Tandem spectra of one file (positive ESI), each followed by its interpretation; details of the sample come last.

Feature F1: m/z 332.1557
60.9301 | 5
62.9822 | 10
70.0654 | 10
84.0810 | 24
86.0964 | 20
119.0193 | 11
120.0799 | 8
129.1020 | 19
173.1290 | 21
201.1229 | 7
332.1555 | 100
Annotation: Fragments with one fitting formula: 129.1020 C6H13N2O+, 86.0964 C5H12N+, 84.0810 C5H10N+, 70.0654 C4H8N+. Commonly read as 86.0964 (leucine or isoleucine immonium), 84.0810 (lysine or pipecolate immonium), 70.0654 (proline immonium), though other structures fit. No formula scored well. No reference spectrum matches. Elutes at 2.2 min.

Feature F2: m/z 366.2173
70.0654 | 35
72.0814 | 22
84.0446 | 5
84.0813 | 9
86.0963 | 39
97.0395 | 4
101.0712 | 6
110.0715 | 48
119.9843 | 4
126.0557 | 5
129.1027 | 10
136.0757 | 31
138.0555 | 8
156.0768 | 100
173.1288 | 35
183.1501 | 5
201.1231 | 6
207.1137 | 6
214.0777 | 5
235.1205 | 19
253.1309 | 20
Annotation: Formula candidates: C22H28N3O2+ 0.65. Top candidate: [M+H]+ of C22H27N3O2. Under C22H28N3O2+: fragment formulas: 207.1137 C11H15N2O2+, 183.1501 C10H19N2O+, 173.1288 C8H17N2O2+, 156.0768 C6H10N3O2+, 138.0555 C7H8NO2+, 136.0757 C8H10NO+, 129.1027 C6H13N2O+, 126.0557 C6H8NO2+, 110.0715 C5H8N3+, 101.0712 C4H9N2O+, 86.0963 C5H12N+, 84.0813 C5H10N+, 84.0446 C4H6NO+, 72.0814 C4H10N+, 70.0654 C4H8N+. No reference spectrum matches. Elutes at 2.5 min.

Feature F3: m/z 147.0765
64.9276 | 11
72.0811 | 3
84.0446 | 100 = C4H6NO+ (loss of CH5NO2)
84.0813 | 16
91.0546 | 5
98.9407 | 3
102.0550 | 4 = C4H8NO2+ (loss of CH3NO)
105.9540 | 4
119.0490 | 4
119.0853 | 4
123.9646 | 45
124.0150 | 12
128.9506 | 20
130.0291 | 5
130.0501 | 67 = C5H8NO3+ (loss of NH3)
131.0527 | 3
147.0797 | 4
Annotation: [M+H]+ of C5H10N2O3; best candidate, uncertain: Glutamine, NC(=O)CCC(N)C(=O)O. This spectrum alone may not be enough to confirm it. Elutes at 2.5 min.
Candidates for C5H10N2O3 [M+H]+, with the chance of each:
  Glutamine, NC(=O)CCC(N)C(=O)O, p=61%
  something else, p=39%

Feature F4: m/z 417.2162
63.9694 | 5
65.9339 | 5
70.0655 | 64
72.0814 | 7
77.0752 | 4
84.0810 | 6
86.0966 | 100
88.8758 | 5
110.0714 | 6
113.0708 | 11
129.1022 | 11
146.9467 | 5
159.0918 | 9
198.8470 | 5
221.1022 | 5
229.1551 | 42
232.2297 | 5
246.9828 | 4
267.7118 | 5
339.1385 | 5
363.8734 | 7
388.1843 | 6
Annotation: Fragments with one fitting formula: 159.0918 C10H11N2+, 129.1022 C6H13N2O+, 113.0708 C5H9N2O+, 110.0714 C5H8N3+, 86.0966 C5H12N+, 84.0810 C5H10N+, 72.0814 C4H10N+, 70.0655 C4H8N+. Commonly read as 86.0966 (leucine or isoleucine immonium), 70.0655 (proline immonium), though other structures fit. Formula candidates: C18H33N4O5S+ 0.15. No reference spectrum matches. Elutes at 2.8 min.

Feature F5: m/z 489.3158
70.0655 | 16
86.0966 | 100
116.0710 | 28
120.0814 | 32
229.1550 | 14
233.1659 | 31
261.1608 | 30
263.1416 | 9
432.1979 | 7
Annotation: Fragments with one fitting formula: 120.0814 C8H10N+, 116.0710 C5H10NO2+, 86.0966 C5H12N+, 70.0655 C4H8N+. Commonly read as 120.0814 (phenylalanine immonium), 86.0966 (leucine or isoleucine immonium), 70.0655 (proline immonium), though other structures fit. Formula candidates: C24H45N2O8+ 0.20. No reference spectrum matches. Elutes at 3.5 min.

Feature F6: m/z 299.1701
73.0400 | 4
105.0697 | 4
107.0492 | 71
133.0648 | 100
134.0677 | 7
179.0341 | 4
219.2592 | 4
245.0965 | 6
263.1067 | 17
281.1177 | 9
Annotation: Formula candidates: C12H27O8+ 0.37. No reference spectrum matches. Elutes at 3.6 min.

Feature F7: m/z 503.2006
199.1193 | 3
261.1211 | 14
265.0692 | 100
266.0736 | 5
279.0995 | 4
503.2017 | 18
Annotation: No formula scored well. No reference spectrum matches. Elutes at 4.7 min.

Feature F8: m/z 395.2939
81.0703 | 6 = C6H9+
93.0698 | 7 = C7H9+
94.8853 | 6
95.0857 | 6 = C7H11+
107.0857 | 12 = C8H11+
120.0469 | 6
133.1015 | 6 = C10H13+
135.1162 | 7 = C10H15+
143.0858 | 8 = C11H11+
157.1014 | 8 = C12H13+
159.1171 | 12 = C12H15+
171.0557 | 7
171.1170 | 7 = C13H15+
213.1642 | 7 = C16H21+
222.1015 | 6
226.1862 | 6
253.1951 | 35 = C19H25+
281.2261 | 11 = C21H29+
336.1968 | 6
353.2007 | 24
354.2030 | 47
395.2945 | 100 = C27H39O2+ precursor
Annotation: Tentative composition C27H39O2+. Elutes at 5.3 min.
Candidates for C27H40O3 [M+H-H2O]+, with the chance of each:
  Calcipotriol, C=C1C(=CC=C2CCCC3(C)C2CCC3C(C)C=CC(O)C2CC2)CC(O)CC1O, p=27%
  something else, p=73%

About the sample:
Organism or sample type: Rattus
Acquired on: Q Exactive
Preparation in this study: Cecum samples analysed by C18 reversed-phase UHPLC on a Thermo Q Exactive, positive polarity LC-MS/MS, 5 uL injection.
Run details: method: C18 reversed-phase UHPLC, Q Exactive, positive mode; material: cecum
Project: SEED - Rat Cecum
Keywords: SEED, CMI, rat, cecum
